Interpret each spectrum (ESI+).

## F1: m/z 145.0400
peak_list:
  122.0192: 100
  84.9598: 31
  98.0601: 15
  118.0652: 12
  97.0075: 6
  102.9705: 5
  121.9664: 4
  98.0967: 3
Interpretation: Not annotated. RT = 1.0 min

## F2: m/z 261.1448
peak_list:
  86.0964: 100  # C5H12N+
  132.1022: 48  # C6H14NO2+
  202.1434: 34  # C10H20NO3+ (CHNO2 lost)
  244.1207: 13
  84.0809: 12  # C5H10N+
  84.0449: 12  # C4H6NO+
  196.1334: 9
  169.1718: 8
  198.1116: 8  # C10H16NO3+ (CH5NO2 lost)
  242.1412: 8
  145.8336: 8
  130.0865: 8  # C6H12NO2+
  107.9180: 8
  84.9601: 6
Interpretation: Tentatively gamma-Glutamylleucine, CC(C)CC(NC(=O)CCC(N)C(=O)O)C(=O)O or a related isomer (C11H20N2O5, [M+H]+). A better scan would help confirm this. RT = 1.0 min

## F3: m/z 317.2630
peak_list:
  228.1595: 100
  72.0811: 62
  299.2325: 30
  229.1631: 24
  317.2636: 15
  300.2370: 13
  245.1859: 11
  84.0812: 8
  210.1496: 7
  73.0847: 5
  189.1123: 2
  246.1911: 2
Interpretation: C16H34N3O3+; most likely C16H33N3O3 as [M+H]+. No structure assigned. The selected precursor is its M+1 isotope peak. RT = 1.1 min

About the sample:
Organism or sample type: Mus musculus
Instrument: Q Exactive
Time: surgery
Sleep: ad libitum
Treatment: BBS (control)
Method: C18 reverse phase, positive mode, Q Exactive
Strain: C57BL/6N
Extract: methanol-water (1:1)
Latitude and longitude as deposited: 42.06 N, 87.67 W
Material: stool
Title: ONR Primary - Stool
Keywords: sleep, GNPS, ONR, Stool, Metabolomics
